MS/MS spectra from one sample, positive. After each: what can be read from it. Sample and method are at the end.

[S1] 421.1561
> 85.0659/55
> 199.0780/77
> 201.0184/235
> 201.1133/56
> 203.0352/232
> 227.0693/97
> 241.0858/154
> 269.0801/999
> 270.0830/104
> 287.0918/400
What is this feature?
Formula candidates: C19H25N4O5S+ (score 0.21, explains 97%). By mass alone: 85.0659 C5H9O+. RT = 6.5 min

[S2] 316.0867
> 105.0338/545 [C7H5O+]
> 134.0621/69
> 149.0614/212
> 155.0347/999 [C7H7O4+ loss of C9H7NO2]
> 162.9699/138
> 180.9870/70
> 194.0448/163 [C9H8NO4+ loss of C7H6O2]
> 240.9871/84
> 298.0706/206 [C16H12NO5+ loss of H2O]
> 316.0822/117 [precursor]
Best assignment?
Ion formula probably C16H14NO6+. (p = 0.60). RT = 6.2 min

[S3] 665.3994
> 113.0962/999 [C7H13O+]
> 167.1067/349 [C10H15O2+]
> 185.1177/198 [C10H17O3+]
> 317.2106/198 [C20H29O3+]
> 335.2227/206 [C20H31O4+]
> 449.3042/339
> 467.3148/539 [C30H43O4+ loss of C6H14O7]
> 485.3260/673 [C30H45O5+ loss of C6H12O6]
> 486.3307/190
> 503.3351/239 [C30H47O6+ loss of C6H10O5]
Which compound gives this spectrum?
Ion formula probably C36H57O11+. A better scan would help confirm this. (p = 0.79). RT = 7.1 min

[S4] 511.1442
> 267.0619/999 [C14H12NaO4+]
> 268.0667/115
> 285.0721/125 [C14H14NaO5+]
Identity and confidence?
Ion formula probably C28H24NaO8+. (p = 0.67). RT = 6.3 min

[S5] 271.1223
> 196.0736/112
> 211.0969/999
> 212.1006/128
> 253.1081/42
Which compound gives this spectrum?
Formula candidates: C14H15N4O2+ (score 0.53, explains 83%). If right, neutral C14H14N4O2, [M+H]+. If C14H15N4O2+: peaks explained: 253.1081 C14H13N4O+, 211.0969 C12H11N4+. RT = 5.8 min

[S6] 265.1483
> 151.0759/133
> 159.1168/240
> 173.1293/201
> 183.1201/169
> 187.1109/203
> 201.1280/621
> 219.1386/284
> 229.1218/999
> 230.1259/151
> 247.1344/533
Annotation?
By mass alone: 159.1168 C12H15+. RT = 5.9 min

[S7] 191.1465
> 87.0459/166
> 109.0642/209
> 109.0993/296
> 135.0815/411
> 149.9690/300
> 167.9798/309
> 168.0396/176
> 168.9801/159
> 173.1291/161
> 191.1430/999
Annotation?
Unknown. RT = 6.1 min

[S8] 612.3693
> 114.0542/423
> 199.1434/286
> 204.0869/115
> 289.1393/387 [C12H21N2O6+]
> 358.1943/191 [C11H28N5O8+]
> 386.1903/183
> 471.2780/437
> 472.2818/125
> 499.2775/999
> 500.2778/333 [C27H38N3O6+ loss of C2H12N2O3]
Which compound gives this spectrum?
Likely Destruxin Ed1, CCC(C)C1NC(=O)C2CCCN2C(=O)C(CC(O)CO)OC(=O)CCNC(=O)C(C)N(C)C(=O)C(C(C)C)N(C)C1=O or a close isomer (C29H49N5O9, [M+H]+). Class: Peptidomimetics. (p = 0.83). RT = 6.1 min.
Structure candidates for C29H49N5O9 [M+H]+, most likely first: Destruxin Ed1, CCC(C)C1NC(=O)C2CCCN2C(=O)C(CC(O)CO)OC(=O)CCNC(=O)C(C)N(C)C(=O)C(C(C)C)N(C)C1=O: 83%; none of these: 17%

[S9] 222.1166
> 87.0447/78 [C4H7O2+ loss of C8H9NO]
> 108.0444/116 [C6H6NO+ loss of C6H10O2]
> 108.0808/136 [C7H10N+ loss of C5H6O3]
> 136.0760/399 [C8H10NO+ loss of C4H6O2]
> 148.0757/57 [C9H10NO+ loss of C3H6O2]
> 176.1072/477 [C11H14NO+ loss of CH2O2]
> 177.1122/58
> 194.1176/464 [C11H16NO2+ loss of CO]
> 195.1221/75
> 222.1129/999 [precursor]
What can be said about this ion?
Ion C12H16NO3+, likely [M+H]+ of C12H15NO3; structure open. (p = 0.84). RT = 5.6 min

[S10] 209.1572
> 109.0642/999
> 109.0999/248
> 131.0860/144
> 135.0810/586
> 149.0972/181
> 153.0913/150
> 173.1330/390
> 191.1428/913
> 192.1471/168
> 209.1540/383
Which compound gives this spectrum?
Unassigned. RT = 6.0 min

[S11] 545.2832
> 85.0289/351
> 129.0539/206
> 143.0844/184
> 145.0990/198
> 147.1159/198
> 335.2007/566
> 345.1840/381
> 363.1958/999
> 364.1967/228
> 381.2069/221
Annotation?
By mass alone: 85.0289 C4H5O2+. RT = 6.6 min

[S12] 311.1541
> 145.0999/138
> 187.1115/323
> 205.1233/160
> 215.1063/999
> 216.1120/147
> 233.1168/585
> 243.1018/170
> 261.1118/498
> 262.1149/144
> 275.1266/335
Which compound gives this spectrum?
Likely calcium adduct ion: CaC15H27O4+. (p = 0.51). RT = 6.0 min

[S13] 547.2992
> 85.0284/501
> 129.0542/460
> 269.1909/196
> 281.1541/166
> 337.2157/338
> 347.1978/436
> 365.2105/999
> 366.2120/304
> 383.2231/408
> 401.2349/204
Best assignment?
By mass alone: 85.0284 C4H5O2+. RT = 6.7 min

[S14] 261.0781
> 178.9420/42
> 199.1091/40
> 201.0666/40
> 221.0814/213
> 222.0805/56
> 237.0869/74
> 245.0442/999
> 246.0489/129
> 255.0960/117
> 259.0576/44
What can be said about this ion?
Reads as metal adduct ion. (p = 0.61). RT = 5.8 min

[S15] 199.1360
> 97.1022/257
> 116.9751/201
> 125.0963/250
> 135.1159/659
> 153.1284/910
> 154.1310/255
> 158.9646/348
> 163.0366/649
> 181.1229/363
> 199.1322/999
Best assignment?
Not annotated. RT = 6.9 min

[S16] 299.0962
> 123.0446/245 [C7H7O2+ loss of C10H8O3]
> 162.9718/68
> 191.1075/83
> 238.0645/135
> 239.2391/49
> 257.2476/68
> 266.0585/624
> 267.0655/49 [C16H11O4+ loss of CH4O]
> 284.0677/999
> 285.0738/116
What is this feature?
Likely 5-hydroxy-6,7-dimethoxyflavone, COc1cc2oc(-c3ccccc3)cc(=O)c2c(O)c1OC or a close isomer (C17H14O5, [M+H]+). (p = 0.73). RT = 7.3 min.
Structure candidates for C17H14O5 [M+H]+, most likely first: 5-hydroxy-6,7-dimethoxyflavone, COc1cc2oc(-c3ccccc3)cc(=O)c2c(O)c1OC: 42%; 7-Hydroxy-5,6-Dimethoxyflavone, COc1c(O)cc2oc(-c3ccccc3)cc(=O)c2c1OC: 3%; none of these: 55%

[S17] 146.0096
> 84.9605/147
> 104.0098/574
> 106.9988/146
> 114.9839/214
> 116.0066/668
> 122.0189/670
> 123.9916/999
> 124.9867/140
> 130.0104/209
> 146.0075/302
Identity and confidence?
No annotation. RT = 5.7 min

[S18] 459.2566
> 93.0703/86 [C7H9+]
> 120.0806/847 [C8H10N+]
> 121.0871/80 [C5H13O3+]
> 125.0597/636 [C7H9O2+]
> 139.0740/224
> 163.0763/377 [C10H11O2+]
> 181.0856/602 [C10H13O3+]
> 233.1674/92
> 279.1692/999 [C15H23N2O3+ loss of C10H12O3]
> 280.1769/87 [C12H26NO6+ loss of C13H9N]
What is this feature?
Ion formula probably C25H35N2O6+. (p = 0.59). RT = 6.7 min

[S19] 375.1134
> 136.9864/49
> 154.9985/92
> 179.0345/68 [C9H7O4+ loss of C10H12O4]
> 197.0455/126 [C9H9O5+ loss of C10H10O3]
> 223.0604/85 [C11H11O5+ loss of C8H8O3]
> 301.0343/254 [C15H9O7+ loss of C4H10O]
> 319.0444/344 [C15H11O8+ loss of C4H8]
> 320.0477/60
> 343.0815/999 [C18H15O7+ loss of CH4O]
> 344.0859/200
Annotation?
Tentatively penifupyrone, COC(=O)c1cc(OC)cc(OC)c1C(=O)c1coc2c1OC(C)CC2=O (C19H18O8, [M+H]+). Class: Organooxygen compounds. (p = 0.56). RT = 7.2 min.
Structure candidates for C19H18O8 [M+H]+, most likely first: penifupyrone, COC(=O)c1cc(OC)cc(OC)c1C(=O)c1coc2c1OC(C)CC2=O: 56%; Pinophilone B, COC(=O)c1cc(OC)cc(OC)c1C(=O)c1coc2c(c1=O)OC(C)C2: 8%; CC=Cc1cc(O)c(C(=O)c2c(OC)cc(OC)cc2C(=O)OC)c(=O)o1: 5%; none of these: 31%

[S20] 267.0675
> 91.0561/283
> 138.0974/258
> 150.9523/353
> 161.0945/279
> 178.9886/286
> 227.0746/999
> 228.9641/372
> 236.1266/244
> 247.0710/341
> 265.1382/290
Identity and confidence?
No annotation. RT = 6.3 min

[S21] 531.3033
> 81.0711/159 [C6H9+]
> 85.0280/424 [C4H5O2+]
> 129.0543/258 [C6H9O3+]
> 161.1321/192 [C12H17+]
> 175.1464/153
> 253.1964/218 [C19H25+]
> 349.2167/999 [C24H29O2+ loss of C6H14O6]
> 350.2191/228
> 367.2269/956 [C24H31O3+ loss of C6H12O5]
> 368.2294/162
Annotation?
Likely Proscillaridin, CC1OC(OC2C=C3CCC4C(CCC5(C)C(c6ccc(=O)oc6)CCC45O)C3(C)CC2)C(O)C(O)C1O or a close isomer (C30H42O8, [M+H]+). Class: Steroids and steroid derivatives. (p = 0.78). RT = 6.6 min.
Structure candidates, most likely first: Proscillaridin, CC1OC(OC2C=C3CCC4C(CCC5(C)C(c6ccc(=O)oc6)CCC45O)C3(C)CC2)C(O)C(O)C1O as [M+H]+: 49%; CC1OC(OC2CCC3(C)C4CCC5(C)C(c6ccc(=O)oc6)CCC5(O)C4CCC3(O)C2)C(O)C(O)C1O as [M+H-H2O]+: 11%; CC1OC(OC2CCC=C3CCC4C(CCC5(C)C(c6ccc(=O)oc6)CCC45O)C32C)C(O)C(O)C1O as [M+H]+: 10%; CC1OC(OC2C=C3CCC4C(CCC5(C)C6CCC45OC=C6C=CC(=O)O)C3(C)CC2)C(O)C(O)C1O as [M+H]+: 6%; none of these: 24%

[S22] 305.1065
> 203.0341/999 [C11H7O4+ loss of C5H10O2]
> 204.0370/136
> 305.1021/947 [precursor]
Which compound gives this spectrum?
Ion formula probably C16H17O6+. (p = 0.79). RT = 5.9 min

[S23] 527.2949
> 72.0820/122 [C4H10N+]
> 120.0811/429 [C8H10N+]
> 182.0819/247 [C9H12NO3+]
> 219.1501/713 [C13H19N2O+]
> 220.1556/100
> 247.1441/999 [C14H19N2O2+]
> 248.1476/174
> 281.1495/709 [C14H21N2O4+]
> 282.1505/109
> 346.2114/230 [C19H28N3O3+ loss of C9H11NO3]
Identity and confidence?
[M+H]+ of C28H38N4O6; a weak lead is Bilaid B, CC(C)C(NC(=O)C(N)Cc1ccccc1)C(=O)NC(C(=O)NC(Cc1ccc(O)cc1)C(=O)O)C(C)C or something close to it. Class: Carboxylic acids and derivatives. (p = 0.64). RT = 6.0 min.
Structure candidates for C28H38N4O6 [M+H]+, most likely first: Bilaid B, CC(C)C(NC(=O)C(N)Cc1ccccc1)C(=O)NC(C(=O)NC(Cc1ccc(O)cc1)C(=O)O)C(C)C: 64%; none of these: 36%

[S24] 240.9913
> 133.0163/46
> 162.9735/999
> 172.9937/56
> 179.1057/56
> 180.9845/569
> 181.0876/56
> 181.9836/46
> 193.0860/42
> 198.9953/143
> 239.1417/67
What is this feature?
Reads as inorganic or metal-containing ion. A better scan would help confirm this. (p = 0.74). RT = 6.6 min

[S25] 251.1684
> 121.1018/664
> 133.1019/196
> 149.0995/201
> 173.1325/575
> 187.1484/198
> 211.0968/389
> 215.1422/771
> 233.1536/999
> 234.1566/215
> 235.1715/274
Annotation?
No annotation. RT = 5.8 min

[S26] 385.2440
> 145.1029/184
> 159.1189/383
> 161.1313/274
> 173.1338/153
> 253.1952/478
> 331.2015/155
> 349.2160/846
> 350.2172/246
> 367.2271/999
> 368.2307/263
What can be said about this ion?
By mass alone: 173.1338 C13H17+. RT = 6.6 min

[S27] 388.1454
> 136.9727/49 [C2HO7+]
> 192.0659/999 [C10H10NO3+ loss of C10H12O4]
> 193.0682/134
> 210.0762/796 [C10H12NO4+ loss of C10H10O3]
> 211.0790/131
> 214.9879/54
> 308.9761/36
> 326.9812/41
> 356.1143/507 [C19H18NO6+ loss of CH4O]
> 357.1182/138
Which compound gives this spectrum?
Tentatively CC=Cc1[nH]cc(C(=O)c2c(OC)cc(OC)cc2C(=O)OC)c(=O)c1OC (C20H21NO7, [M+H]+). (p = 0.56). RT = 6.5 min.
Structure candidates for C20H21NO7 [M+H]+, most likely first: CC=Cc1[nH]cc(C(=O)c2c(OC)cc(OC)cc2C(=O)OC)c(=O)c1OC: 56%; none of these: 44%

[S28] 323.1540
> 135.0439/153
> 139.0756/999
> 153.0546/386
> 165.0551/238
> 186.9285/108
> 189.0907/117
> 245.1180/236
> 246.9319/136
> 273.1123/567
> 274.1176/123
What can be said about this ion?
Unassigned. RT = 5.8 min

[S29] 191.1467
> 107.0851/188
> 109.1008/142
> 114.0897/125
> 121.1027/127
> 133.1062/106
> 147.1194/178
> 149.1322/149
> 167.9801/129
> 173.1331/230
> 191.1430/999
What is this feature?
No confident match or formula. RT = 6.4 min

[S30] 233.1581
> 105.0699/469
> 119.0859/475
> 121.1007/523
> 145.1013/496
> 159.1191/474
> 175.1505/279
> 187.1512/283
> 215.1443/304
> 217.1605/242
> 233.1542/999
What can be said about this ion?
Neutral losses: CH2O2 to 187.1512. RT = 5.9 min

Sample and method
Acquired on: Maxis II HD Bruker q-TOF
Preparation in this study: Natural product library plate 15 injected at 5 or 10 uL; Bruker Maxis II HD q-TOF, data-dependent MS/MS with varied filtering windows.
Run details: method: filtering window 4 Da; material: NIH natural products library plate 15
Dataset: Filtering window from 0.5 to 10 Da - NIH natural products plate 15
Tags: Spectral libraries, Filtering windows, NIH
